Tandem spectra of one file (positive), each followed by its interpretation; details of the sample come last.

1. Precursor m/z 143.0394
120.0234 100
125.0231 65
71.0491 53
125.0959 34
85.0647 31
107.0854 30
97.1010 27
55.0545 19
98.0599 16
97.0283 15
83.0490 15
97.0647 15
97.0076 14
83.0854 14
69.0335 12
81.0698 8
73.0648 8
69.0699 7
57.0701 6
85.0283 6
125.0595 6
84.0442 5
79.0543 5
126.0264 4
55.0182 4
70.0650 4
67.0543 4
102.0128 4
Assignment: Small ions: 98.0599 C5H8NO+, 97.0647 C6H9O+, 83.0490 C5H7O+, 81.0698 C6H9+, 71.0491 C4H7O+, 69.0699 C5H9+, 69.0335 C4H5O+. RT = 3.1 min

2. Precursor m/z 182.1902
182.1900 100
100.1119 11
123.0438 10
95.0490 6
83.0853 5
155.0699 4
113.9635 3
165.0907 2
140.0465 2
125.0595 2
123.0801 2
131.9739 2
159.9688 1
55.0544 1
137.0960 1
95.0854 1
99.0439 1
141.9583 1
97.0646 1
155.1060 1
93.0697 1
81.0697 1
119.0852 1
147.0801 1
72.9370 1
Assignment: Best ion formula, uncertain: C12H24N+. RT = 3.1 min

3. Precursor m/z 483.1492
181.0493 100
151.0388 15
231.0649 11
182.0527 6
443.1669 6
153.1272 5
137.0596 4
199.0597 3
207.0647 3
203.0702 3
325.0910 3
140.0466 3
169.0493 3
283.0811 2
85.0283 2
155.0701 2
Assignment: Tentatively COc1cc(OC2OC(COC(=O)c3cc(OC)c(O)c(OC)c3)C(O)C(O)C2O)ccc1O or a related isomer (C22H26O12, [M+H]+). Likely class: Tannins. (p = 0.51). RT = 3.2 min.
Peaks: m/z 231.0649 C13H11O4+ | m/z 181.0493 C9H9O4+ | m/z 153.1272 C10H17O+ | m/z 151.0388 C8H7O3+
Chance of each structure for C22H26O12 [M+H]+: COc1cc(OC2OC(COC(=O)c3cc(OC)c(O)c(OC)c3)C(O)C(O)C2O)ccc1O: 0.16 | 4-Hydroxy-2-methoxyphenol 1-O-(6-O-syringoyl)glucoside, COc1cc(O)ccc1OC1OC(COC(=O)c2cc(OC)c(O)c(OC)c2)C(O)C(O)C1O: 0.04 | none of these: 0.80

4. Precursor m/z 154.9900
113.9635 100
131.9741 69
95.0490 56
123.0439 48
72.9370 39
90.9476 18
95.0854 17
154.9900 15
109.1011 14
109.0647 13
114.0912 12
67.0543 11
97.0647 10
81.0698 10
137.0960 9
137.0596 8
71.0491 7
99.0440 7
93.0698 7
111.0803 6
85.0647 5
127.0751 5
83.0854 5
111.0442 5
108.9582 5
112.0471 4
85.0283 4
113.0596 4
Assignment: Reads as iron adduct ion (FeC4H7N2O+). (p = 0.89). RT = 3.0 min

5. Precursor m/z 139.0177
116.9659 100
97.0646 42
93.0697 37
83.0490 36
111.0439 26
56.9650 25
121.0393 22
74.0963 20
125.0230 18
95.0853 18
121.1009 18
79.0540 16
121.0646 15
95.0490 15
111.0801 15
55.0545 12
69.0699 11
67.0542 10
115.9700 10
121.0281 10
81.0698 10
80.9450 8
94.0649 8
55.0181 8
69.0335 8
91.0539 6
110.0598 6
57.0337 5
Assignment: Small ions: 57.0337 C3H5O+, 55.0545 C4H7+. RT = 3.1 min

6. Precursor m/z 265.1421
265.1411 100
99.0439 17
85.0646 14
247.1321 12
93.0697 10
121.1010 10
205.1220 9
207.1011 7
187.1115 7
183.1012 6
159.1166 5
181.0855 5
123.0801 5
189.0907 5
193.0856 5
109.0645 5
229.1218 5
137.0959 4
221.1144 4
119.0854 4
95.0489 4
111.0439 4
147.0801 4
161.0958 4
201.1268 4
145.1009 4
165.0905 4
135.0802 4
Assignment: Mass differences fit H2O to 247.1321, 2 H2O to 229.1218, C2H4O2 to 205.1220, C6H10O4 to 119.0854. Ranked ion formulas (unconfirmed): C15H21O4+ (score 0.90, explains 96%). Under C15H21O4+: main product ions: 247.1321 C15H19O3+, 229.1218 C15H17O2+, 207.1011 C12H15O3+, 205.1220 C13H17O2+, 201.1268 C14H17O+, 193.0856 C11H13O3+, 189.0907 C12H13O2+, 187.1115 C13H15O+, 183.1012 C10H15O3+, 181.0855 C10H13O3+, 165.0905 C10H13O2+, 161.0958 C11H13O+, 159.1166 C12H15+, 147.0801 C10H11O+, 145.1009 C11H13+, 137.0959 C9H13O+, 135.0802 C9H11O+, 123.0801 C8H11O+, 121.1010 C9H13+, 119.0854 C9H11+, 111.0439 C6H7O2+, 109.0645 C7H9O+, 99.0439 C5H7O2+, 95.0489 C6H7O+, 93.0697 C7H9+, 85.0646 C5H9O+. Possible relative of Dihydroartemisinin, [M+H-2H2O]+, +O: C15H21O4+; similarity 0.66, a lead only. RT = 3.1 min

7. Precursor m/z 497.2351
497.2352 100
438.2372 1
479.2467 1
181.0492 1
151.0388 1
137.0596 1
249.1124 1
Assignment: Ion formula C20H42KO11+; adduct and structure open. Likely class: Organooxygen compounds. Another ion of the same compound would help confirm this. (p = 0.93). RT = 3.0 min.
Peaks: m/z 497.2352 precursor | m/z 249.1124 C14H17O4+ | m/z 181.0492 C9H9O4+ | m/z 151.0388 C8H7O3+ | m/z 137.0596 C8H9O2+

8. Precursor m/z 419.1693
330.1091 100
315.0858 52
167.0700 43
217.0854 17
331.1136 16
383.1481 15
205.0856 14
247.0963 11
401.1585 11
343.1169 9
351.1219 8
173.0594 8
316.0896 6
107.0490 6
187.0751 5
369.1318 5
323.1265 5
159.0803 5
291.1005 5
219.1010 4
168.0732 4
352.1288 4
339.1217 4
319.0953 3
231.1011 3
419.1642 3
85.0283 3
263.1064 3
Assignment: Likely syringaresinol, COc1cc(C2OCC3C(c4cc(OC)c(O)c(OC)c4)OCC23)cc(OC)c1O or a close isomer (C22H26O8, [M+H]+). (p = 0.80). RT = 3.0 min.
Peaks: m/z 401.1585 C22H25O7+ (loss of H2O) | m/z 383.1481 C22H23O6+ (loss of 2 H2O) | m/z 369.1318 C21H21O6+ (loss of CH6O2) | m/z 351.1219 C21H19O5+ (loss of CH8O3) | m/z 343.1169 C19H19O6+ (loss of C3H8O2) | m/z 330.1091 C18H18O6+• | m/z 323.1265 C20H19O4+ (loss of C2H8O4) | m/z 315.0858 C17H15O6+ (loss of C5H12O2) | m/z 291.1005 C19H15O3+ (loss of C3H12O5) | m/z 247.0963 C14H15O4+ (loss of C8H12O4) | m/z 219.1010 C13H15O3+ | m/z 217.0854 C13H13O3+ | m/z 205.0856 C12H13O3+ | m/z 187.0751 C12H11O2+ | m/z 173.0594 C11H9O2+ | m/z 167.0700 C9H11O3+ | m/z 159.0803 C11H11O+ | m/z 107.0490 C7H7O+
Chance of each structure for C22H26O8 [M+H]+: syringaresinol, COc1cc(C2OCC3C(c4cc(OC)c(O)c(OC)c4)OCC23)cc(OC)c1O: 0.43 | none of these: 0.57

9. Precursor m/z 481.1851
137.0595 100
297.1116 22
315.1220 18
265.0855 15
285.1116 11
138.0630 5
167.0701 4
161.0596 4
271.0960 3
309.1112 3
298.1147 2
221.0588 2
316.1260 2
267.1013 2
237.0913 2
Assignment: Best ion formula, uncertain: C27H29O8+. (p = 0.86). RT = 2.9 min.
Peaks: m/z 315.1220 C18H19O5+ (loss of C9H10O3) | m/z 297.1116 C18H17O4+ (loss of C9H12O4) | m/z 285.1116 C17H17O4+ (loss of C10H12O4) | m/z 265.0855 C17H13O3+ | m/z 137.0595 C8H9O2+

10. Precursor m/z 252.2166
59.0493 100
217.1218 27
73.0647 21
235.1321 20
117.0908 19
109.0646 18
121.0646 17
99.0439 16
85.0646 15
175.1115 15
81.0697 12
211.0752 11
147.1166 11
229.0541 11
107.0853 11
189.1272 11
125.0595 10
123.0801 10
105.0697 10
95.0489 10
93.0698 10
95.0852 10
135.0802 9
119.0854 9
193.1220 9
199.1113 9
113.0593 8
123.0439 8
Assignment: Ion C12H30NO4+, likely [M+NH4]+ of C12H26O4; structure open. This scan alone may not settle the call. (p = 0.86). RT = 3.2 min.
Peaks: m/z 123.0801 C8H11O+ (loss of C4H19NO3) | m/z 119.0854 C9H11+ (loss of C3H19NO4) | m/z 117.0908 C6H13O2+ (loss of C6H17NO2) | m/z 113.0593 C6H9O2+ (loss of C6H21NO2) | m/z 109.0646 C7H9O+ (loss of C5H21NO3) | m/z 107.0853 C8H11+ (loss of C4H19NO4) | m/z 105.0697 C8H9+ (loss of C4H21NO4) | m/z 99.0439 C5H7O2+ (loss of C7H23NO2) | m/z 95.0852 C7H11+ (loss of C5H19NO4) | m/z 95.0489 C6H7O+ (loss of C6H23NO3) | m/z 93.0698 C7H9+ (loss of C5H21NO4) | m/z 85.0646 C5H9O+ (loss of C7H21NO3) | m/z 81.0697 C6H9+ (loss of C6H21NO4) | m/z 73.0647 C4H9O+ (loss of C8H21NO3) | m/z 59.0493 C3H7O+ (loss of C9H23NO3)

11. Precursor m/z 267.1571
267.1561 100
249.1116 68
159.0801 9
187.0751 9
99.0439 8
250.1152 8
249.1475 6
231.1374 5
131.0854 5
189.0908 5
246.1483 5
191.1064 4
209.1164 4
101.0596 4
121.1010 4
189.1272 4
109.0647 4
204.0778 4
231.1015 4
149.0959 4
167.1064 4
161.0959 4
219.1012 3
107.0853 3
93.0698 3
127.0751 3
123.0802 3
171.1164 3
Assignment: Small ions: 149.0959 C10H13O+, 131.0854 C10H11+, 121.1010 C9H13+, 109.0647 C7H9O+, 101.0596 C5H9O2+, 99.0439 C5H7O2+. RT = 3.1 min

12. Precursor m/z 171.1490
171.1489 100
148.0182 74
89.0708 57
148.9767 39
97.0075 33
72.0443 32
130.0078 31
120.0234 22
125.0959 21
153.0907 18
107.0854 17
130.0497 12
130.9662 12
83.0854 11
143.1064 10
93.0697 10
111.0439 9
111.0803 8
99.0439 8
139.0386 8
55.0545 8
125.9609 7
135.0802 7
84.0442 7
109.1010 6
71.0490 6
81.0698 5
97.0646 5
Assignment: Ion formula C9H19N2O+; adduct and structure open. This scan alone may not settle the call. RT = 2.9 min

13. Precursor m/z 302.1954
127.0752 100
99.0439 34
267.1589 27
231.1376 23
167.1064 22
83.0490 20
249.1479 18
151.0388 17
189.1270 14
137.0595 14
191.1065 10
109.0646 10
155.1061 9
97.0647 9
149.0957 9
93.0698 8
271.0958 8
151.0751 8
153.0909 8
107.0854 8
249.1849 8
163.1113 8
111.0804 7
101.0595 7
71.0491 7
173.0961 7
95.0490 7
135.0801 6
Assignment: Ion C15H28NO5+, likely [M+NH4]+ of C15H24O5; structure open. (p = 0.76). RT = 3.1 min.
Peaks: m/z 267.1589 C15H23O4+ (loss of H2O + NH3) | m/z 249.1479 C15H21O3+ (loss of 2 H2O + NH3) | m/z 231.1376 C15H19O2+ (loss of H9NO3) | m/z 191.1065 C12H15O2+ (loss of C3H13NO3) | m/z 189.1270 C13H17O+ (loss of C2H11NO4) | m/z 173.0961 C12H13O+ (loss of C3H15NO4) | m/z 167.1064 C10H15O2+ (loss of C5H13NO3) | m/z 163.1113 C11H15O+ (loss of C4H13NO4) | m/z 155.1061 C9H15O2+ (loss of C6H13NO3) | m/z 153.0909 C9H13O2+ (loss of C6H15NO3) | m/z 151.0751 C9H11O2+ (loss of C6H17NO3) | m/z 151.0388 C8H7O3+ (loss of C7H21NO2) | m/z 149.0957 C10H13O+ (loss of C5H15NO4) | m/z 137.0595 C8H9O2+ (loss of C7H19NO3) | m/z 135.0801 C9H11O+ (loss of C6H17NO4) | m/z 127.0752 C7H11O2+ (loss of C8H17NO3) | m/z 111.0804 C7H11O+ (loss of C8H17NO4) | m/z 109.0646 C7H9O+ (loss of C8H19NO4) | m/z 107.0854 C8H11+ (loss of C7H17NO5) | m/z 101.0595 C5H9O2+ | m/z 99.0439 C5H7O2+ | m/z 97.0647 C6H9O+ | m/z 95.0490 C6H7O+ | m/z 93.0698 C7H9+ | m/z 83.0490 C5H7O+ | m/z 71.0491 C4H7O+

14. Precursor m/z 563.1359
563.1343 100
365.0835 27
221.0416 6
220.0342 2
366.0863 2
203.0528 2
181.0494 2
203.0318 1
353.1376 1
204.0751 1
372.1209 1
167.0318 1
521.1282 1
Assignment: Tentatively COc1cc(C(=O)OCC2OC(Oc3c(OC)cc(C(=O)O)cc3OC)C(O)C(O)C2O)cc(OC)c1O or a related isomer (C24H28O14, [M+Na]+). (p = 0.52). RT = 3.1 min.
Peaks: m/z 563.1343 precursor | m/z 365.0835 C15H18NaO9+ (loss of C9H10O5) | m/z 221.0416 C9H10NaO5+ | m/z 203.0528 C6H12NaO6+ | m/z 203.0318 C9H8NaO4+ | m/z 181.0494 C9H9O4+
Chance of each structure for C24H28O14 [M+Na]+: COc1cc(C(=O)OCC2OC(Oc3c(OC)cc(C(=O)O)cc3OC)C(O)C(O)C2O)cc(OC)c1O: 0.38 | COc1cc(C(=O)OCC2OC(OC(=O)c3cc(OC)c(O)c(OC)c3)C(O)C(O)C2O)cc(OC)c1O: 0.21 | none of these: 0.41

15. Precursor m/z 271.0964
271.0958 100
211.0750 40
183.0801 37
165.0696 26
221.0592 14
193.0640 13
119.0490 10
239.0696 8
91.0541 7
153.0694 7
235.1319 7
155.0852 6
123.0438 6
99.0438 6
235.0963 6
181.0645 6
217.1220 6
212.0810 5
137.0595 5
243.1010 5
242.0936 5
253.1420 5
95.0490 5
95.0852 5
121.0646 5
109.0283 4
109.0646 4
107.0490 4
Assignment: Tentatively COc1cc(C=Cc2ccc(O)c(C=O)c2)ccc1O or a related isomer (C16H14O4, [M+H]+). (p = 0.50). RT = 3.1 min.
Peaks: m/z 271.0958 precursor | m/z 243.1010 C15H15O3+ (loss of CO) | m/z 242.0936 C15H14O3+• | m/z 239.0696 C15H11O3+ (loss of CH4O) | m/z 221.0592 C15H9O2+ (loss of CH6O2) | m/z 211.0750 C14H11O2+ (loss of C2H4O2) | m/z 193.0640 C14H9O+ (loss of C2H6O3) | m/z 183.0801 C13H11O+ (loss of C3H4O3) | m/z 181.0645 C13H9O+ (loss of C3H6O3) | m/z 165.0696 C13H9+ (loss of C3H6O4) | m/z 155.0852 C12H11+ (loss of C4H4O4) | m/z 153.0694 C12H9+ (loss of C4H6O4) | m/z 137.0595 C8H9O2+ (loss of C8H6O2) | m/z 123.0438 C7H7O2+ (loss of C9H8O2) | m/z 121.0646 C8H9O+ (loss of C8H6O3) | m/z 119.0490 C8H7O+ (loss of C8H8O3) | m/z 109.0646 C7H9O+ (loss of C9H6O3) | m/z 109.0283 C6H5O2+ (loss of C10H10O2) | m/z 107.0490 C7H7O+ (loss of C9H8O3) | m/z 99.0438 C5H7O2+ (loss of C11H8O2) | m/z 95.0490 C6H7O+ (loss of C10H8O3) | m/z 91.0541 C7H7+ (loss of C9H8O4)
Chance of each structure for C16H14O4 [M+H]+: COc1cc(C=Cc2ccc(O)c(C=O)c2)ccc1O: 0.12 | COc1cc(C=Cc2ccc(O)cc2)cc(C=O)c1O (in silico): 0.05 | none of these: 0.83

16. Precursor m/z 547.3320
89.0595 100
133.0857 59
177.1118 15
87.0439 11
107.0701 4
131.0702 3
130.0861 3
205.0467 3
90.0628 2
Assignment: Likely dodecaethylene glycol, OCCOCCOCCOCCOCCOCCOCCOCCOCCOCCOCCOCCO (C24H50O13, [M+H]+). (p = 0.84). RT = 3.2 min.
Peaks: m/z 177.1118 C8H17O4+ (piece *CCOCCOCCOCCO) | m/z 133.0857 C6H13O3+ (piece *CCOCCOCCO) | m/z 89.0595 C4H9O2+ (piece *CCOCCO) | m/z 87.0439 C4H7O2+
Chance of each structure for C24H50O13 [M+H]+: dodecaethylene glycol, OCCOCCOCCOCCOCCOCCOCCOCCOCCOCCOCCOCCO: 0.84 | none of these: 0.16

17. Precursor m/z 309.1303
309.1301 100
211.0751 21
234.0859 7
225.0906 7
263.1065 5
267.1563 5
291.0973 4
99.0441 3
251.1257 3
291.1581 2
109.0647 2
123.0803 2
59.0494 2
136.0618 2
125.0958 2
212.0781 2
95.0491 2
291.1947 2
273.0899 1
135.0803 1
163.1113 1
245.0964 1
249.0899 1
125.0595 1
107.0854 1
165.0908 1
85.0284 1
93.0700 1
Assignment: Ion formula C14H22NaO6+; adduct and structure open. This scan alone may not settle the call. RT = 3.0 min

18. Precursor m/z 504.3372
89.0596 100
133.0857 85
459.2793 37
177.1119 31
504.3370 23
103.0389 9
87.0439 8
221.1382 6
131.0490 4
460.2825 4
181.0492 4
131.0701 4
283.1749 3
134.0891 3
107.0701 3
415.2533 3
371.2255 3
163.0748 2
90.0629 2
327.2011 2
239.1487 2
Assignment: [M+NH4]+ of C22H46O11; best candidate, uncertain: CCOCCOCCOCCOCCOCCOCCOCCOCCOCCOCCO. Likely class: Organooxygen compounds. (p = 0.63). RT = 3.0 min.
Peaks: m/z 504.3370 precursor | m/z 459.2793 C20H43O11+ (loss of C2H7N) | m/z 221.1382 C10H21O5+ | m/z 181.0492 C9H9O4+ | m/z 177.1119 C8H17O4+ | m/z 133.0857 C6H13O3+ | m/z 131.0490 C9H7O+ | m/z 103.0389 C4H7O3+ | m/z 89.0596 C4H9O2+ | m/z 87.0439 C4H7O2+
Chance of each structure for C22H46O11 [M+NH4]+: CCOCCOCCOCCOCCOCCOCCOCCOCCOCCOCCO: 0.63 | OCCOCCOCCOCCOCCCCOCCOCCOCCOCCOCCO: 0.03 | none of these: 0.34

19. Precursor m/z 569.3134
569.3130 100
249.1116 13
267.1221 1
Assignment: Likely dodecaethylene glycol, OCCOCCOCCOCCOCCOCCOCCOCCOCCOCCOCCOCCO (C24H50O13, [M+Na]+). Likely class: Organooxygen compounds. Another ion of the same compound would help confirm this. (p = 0.78). RT = 3.2 min.
Peaks: m/z 569.3130 precursor | m/z 267.1221 C14H19O5+ | m/z 249.1116 C14H17O4+

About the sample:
Source given for the study: built environment
MS platform: Q Exactive
Material: cloth surface swab
Setting: teaching building
Extract: 50% ethanol
Method: C18 positive ESI Q Exactive Plus
Surface location: elevatorFloor
Data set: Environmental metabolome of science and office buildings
